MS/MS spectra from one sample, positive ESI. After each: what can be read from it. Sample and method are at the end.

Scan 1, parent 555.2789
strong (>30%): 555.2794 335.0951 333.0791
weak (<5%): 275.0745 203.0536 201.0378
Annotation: Likely formula C26H44O11 ([M+Na]+, ion C26H44NaO11+). (p = 0.87). Elutes at 3.3 min.
Assigned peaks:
  333.0791 = C11H18NaO10+
  335.0951 = C11H20NaO10+
  555.2794 = precursor

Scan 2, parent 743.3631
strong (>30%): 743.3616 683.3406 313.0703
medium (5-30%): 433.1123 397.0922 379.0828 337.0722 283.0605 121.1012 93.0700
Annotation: Tentatively Cucurbitacin B 2-O-beta-D-glucoside, CC(=O)OC(C)(C)C=CC(=O)C(C)(O)C1C(O)CC2(C)C3CC=C4C(CC(OC5OC(CO)C(O)C(O)C5O)C(=O)C4(C)C)C3(C)C(=O)CC12C or a related isomer (C38H56O13, [M+Na]+). Class: Steroids and steroid derivatives. This scan alone may not settle the call. (p = 0.69). Elutes at 3.5 min.
Chance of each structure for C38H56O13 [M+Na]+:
  Cucurbitacin B 2-O-beta-D-glucoside, CC(=O)OC(C)(C)C=CC(=O)C(C)(O)C1C(O)CC2(C)C3CC=C4C(CC(OC5OC(CO)C(O)C(O)C5O)C(=O)C4(C)C)C3(C)C(=O)CC12C (0.22)
  CC(=O)OC(C)(C)C=CC(=O)C(C)(O)C1C(O)CC2(C)C3CC=C4C(CC5OC6OC(CO)C(O)C(O)C6OC5(O)C4(C)C)C3(C)C(=O)CC12C (0.04)
  other (0.74)
Assigned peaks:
  93.0700 = C7H9+
  121.1012 = C9H13+
  283.0605 = C16H11O5+
  313.0703 = C17H13O6+
  337.0722 = C19H13O6+
  379.0828 = C21H15O7+
  397.0922 = C21H17O8+
  683.3406 = C36H52NaO11+ (C2H4O2 lost)
  743.3616 = precursor

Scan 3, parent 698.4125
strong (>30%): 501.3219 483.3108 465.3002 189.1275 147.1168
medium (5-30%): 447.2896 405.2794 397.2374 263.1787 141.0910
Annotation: The ion is C36H60NO12+. (p = 0.99). Elutes at 3.3 min.
Assigned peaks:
  141.0910 = C8H13O2+
  147.1168 = C11H15+
  189.1275 = C13H17O+
  263.1787 = C20H23+
  501.3219 = C30H45O6+ (C6H15NO6 lost)

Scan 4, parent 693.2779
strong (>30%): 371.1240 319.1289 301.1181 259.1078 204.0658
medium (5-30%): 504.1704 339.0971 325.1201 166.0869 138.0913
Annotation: Best ion formula, uncertain: C35H41N4O11+. (p = 0.71). Elutes at 2.8 min.
Assigned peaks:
  138.0913 = C8H12NO+
  166.0869 = C9H12NO2+
  204.0658 = C11H10NO3+
  259.1078 = C14H15N2O3+
  301.1181 = C16H17N2O4+
  319.1289 = C16H19N2O5+
  339.0971 = C18H15N2O5+
  371.1240 = C19H19N2O6+

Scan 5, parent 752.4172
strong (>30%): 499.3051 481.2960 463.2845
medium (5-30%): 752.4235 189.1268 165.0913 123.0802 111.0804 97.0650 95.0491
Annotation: Fragments with one fitting formula: 165.0913 C10H13O2+, 123.0802 C8H11O+, 111.0804 C7H11O+, 97.0650 C6H9O+, 95.0491 C6H7O+. Tentative formulas, best first: C46H58NO8+, score 0.33. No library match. Elutes at 3.7 min.

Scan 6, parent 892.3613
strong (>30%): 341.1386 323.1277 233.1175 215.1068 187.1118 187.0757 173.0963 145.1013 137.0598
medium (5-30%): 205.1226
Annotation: Best ion formula, uncertain: C43H58NO19+. This scan alone may not settle the call. (p = 0.79). Elutes at 3.3 min.
Assigned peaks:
  137.0598 = C8H9O2+
  145.1013 = C11H13+
  173.0963 = C12H13O+
  187.0757 = C12H11O2+
  187.1118 = C13H15O+
  205.1226 = C13H17O2+
  215.1068 = C14H15O2+
  233.1175 = C14H17O3+
  323.1277 = C20H19O4+
  341.1386 = C20H21O5+

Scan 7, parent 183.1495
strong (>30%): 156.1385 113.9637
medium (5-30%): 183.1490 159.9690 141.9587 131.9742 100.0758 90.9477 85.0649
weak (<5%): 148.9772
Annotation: Likely formula C10H18N2O ([M+H]+, ion C10H19N2O+). This scan alone may not settle the call. (p = 0.93). Elutes at 2.9 min.
Assigned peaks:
  85.0649 = C5H9O+ (C5H10N2 lost)
  100.0758 = C5H10NO+ (C5H9N lost)
  156.1385 = C9H18NO+ (HCN lost)
  183.1490 = precursor

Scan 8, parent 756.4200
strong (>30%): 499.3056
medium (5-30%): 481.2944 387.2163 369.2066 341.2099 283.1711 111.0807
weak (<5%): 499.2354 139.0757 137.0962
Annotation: Likely formula C38H58O14 ([M+NH4]+, ion C38H62NO14+). Class: Steroids and steroid derivatives. (p = 0.71). Elutes at 3.3 min.
Chance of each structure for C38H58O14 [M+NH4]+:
  CC(=O)OC(C)(C)C=CC(=O)C(C)(O)C1C(O)CC2(C)C3C(O)C=C4C(CC(OC5OC(CO)C(O)C(O)C5O)C(O)C4(C)C)C3(C)C(=O)CC12C (in silico) (0.10)
  other (0.90)
Assigned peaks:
  111.0807 = C7H11O+
  139.0757 = C8H11O2+
  369.2066 = C23H29O4+
  387.2163 = C23H31O5+
  499.3056 = C30H43O6+

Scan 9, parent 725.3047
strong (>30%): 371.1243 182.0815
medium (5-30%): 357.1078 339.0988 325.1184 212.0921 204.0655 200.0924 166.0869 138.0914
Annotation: Fragments with one fitting formula: 166.0869 C9H12NO2+, 138.0914 C8H12NO+. No formula scored well. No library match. Elutes at 2.8 min.

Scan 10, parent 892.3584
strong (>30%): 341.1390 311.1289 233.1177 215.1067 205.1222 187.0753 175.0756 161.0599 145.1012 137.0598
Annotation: Best ion formula, uncertain: C43H58NO19+. This scan alone may not settle the call. (p = 0.77). Elutes at 3.5 min.
Assigned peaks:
  137.0598 = C8H9O2+
  145.1012 = C11H13+
  161.0599 = C10H9O2+
  175.0756 = C11H11O2+
  187.0753 = C12H11O2+
  205.1222 = C13H17O2+
  215.1067 = C14H15O2+
  233.1177 = C14H17O3+
  311.1289 = C19H19O4+
  341.1390 = C20H21O5+

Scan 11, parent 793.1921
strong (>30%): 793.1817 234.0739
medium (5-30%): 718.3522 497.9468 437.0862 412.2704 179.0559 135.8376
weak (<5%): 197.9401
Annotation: Tentatively 6'''-Feruloylsaponarin, COc1cc(C=CC(=O)OCC2OC(Oc3cc4oc(-c5ccc(O)cc5)cc(=O)c4c(O)c3C3OC(CO)C(O)C(O)C3O)C(O)C(O)C2O)ccc1O or a related isomer (C37H38O18, [M+Na]+). Class: Flavonoids. This scan alone may not settle the call. (p = 0.52). Elutes at 2.7 min.
Chance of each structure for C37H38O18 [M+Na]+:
  2''-O-(6-feruloylglucosyl)isovitexin, COc1cc(C=CC(=O)OCC2OC(OC3C(c4c(O)cc5oc(-c6ccc(O)cc6)cc(=O)c5c4O)OC(CO)C(O)C3O)C(O)C(O)C2O)ccc1O (0.22)
  6'''-Feruloylsaponarin, COc1cc(C=CC(=O)OCC2OC(Oc3cc4oc(-c5ccc(O)cc5)cc(=O)c4c(O)c3C3OC(CO)C(O)C(O)C3O)C(O)C(O)C2O)ccc1O (0.09)
  other (0.69)
Assigned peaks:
  179.0559 = C6H11O6+

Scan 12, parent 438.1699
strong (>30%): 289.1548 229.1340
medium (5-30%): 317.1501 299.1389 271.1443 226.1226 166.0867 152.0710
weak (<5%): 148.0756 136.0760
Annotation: Tentative formulas, best first: C20H28N3O6S+, score 0.57. Top candidate: [M+H]+ of C20H27N3O6S. If C20H28N3O6S+: main product ions: 317.1501 C17H21N2O4+, 299.1389 C17H19N2O3+, 289.1548 C16H21N2O3+, 271.1443 C16H19N2O2+, 229.1340 C14H17N2O+, 166.0867 C9H12NO2+, 152.0710 C8H10NO2+. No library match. Elutes at 2.3 min.

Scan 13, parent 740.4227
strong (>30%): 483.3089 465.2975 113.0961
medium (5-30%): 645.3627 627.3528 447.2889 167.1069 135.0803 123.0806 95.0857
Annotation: Likely Arvenin II, CC(=O)OC(C)(C)CCC(=O)C(C)(O)C1C(O)CC2(C)C3CC=C4C(CC(OC5OC(CO)C(O)C(O)C5O)C(=O)C4(C)C)C3(C)C(=O)CC12C or a close isomer (C38H58O13, [M+NH4]+). (p = 0.85). Elutes at 3.5 min.
Chance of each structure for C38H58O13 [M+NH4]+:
  Arvenin II, CC(=O)OC(C)(C)CCC(=O)C(C)(O)C1C(O)CC2(C)C3CC=C4C(CC(OC5OC(CO)C(O)C(O)C5O)C(=O)C4(C)C)C3(C)C(=O)CC12C (0.12)
  other (0.88)
Assigned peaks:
  95.0857 = C7H11+
  113.0961 = C7H13O+
  123.0806 = C8H11O+
  135.0803 = C9H11O+
  167.1069 = C10H15O2+
  483.3089 = C30H43O5+
  627.3528 = C36H51O9+ (C2H11NO4 lost)
  645.3627 = C36H53O10+ (C2H9NO3 lost)

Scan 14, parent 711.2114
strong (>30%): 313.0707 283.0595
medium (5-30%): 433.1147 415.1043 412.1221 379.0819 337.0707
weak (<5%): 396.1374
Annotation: Tentatively CC1OC(OC2C(c3c(OC4OCC(O)C(O)C4O)cc4oc(-c5ccc(O)cc5)cc(=O)c4c3O)OC(CO)C(O)C2O)C(O)C(O)C1O or a related isomer (C32H38O18, [M+H]+). Class: Flavonoids. (p = 0.53). Elutes at 2.4 min.
Assigned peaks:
  283.0595 = C16H11O5+
  313.0707 = C17H13O6+
  337.0707 = C19H13O6+
  379.0819 = C21H15O7+
  415.1043 = C21H19O9+
  433.1147 = C21H21O10+

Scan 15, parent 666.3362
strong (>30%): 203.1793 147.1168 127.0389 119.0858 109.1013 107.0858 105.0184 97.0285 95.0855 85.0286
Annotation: Likely formula C30H48O15 ([M+NH4]+, ion C30H52NO15+). This scan alone may not settle the call. (p = 0.92). Elutes at 3.4 min.
Assigned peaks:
  85.0286 = C4H5O2+
  95.0855 = C7H11+
  97.0285 = C5H5O2+
  105.0184 = C3H5O4+
  107.0858 = C8H11+
  109.1013 = C8H13+
  119.0858 = C9H11+
  127.0389 = C6H7O3+
  147.1168 = C11H15+
  203.1793 = C15H23+

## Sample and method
Sample origin: Cucumis melo
Mass spectrometer: Q Exactive
This injection: material: stem 5; treatment: Pseudomonas 3610
Title: bacterized plants
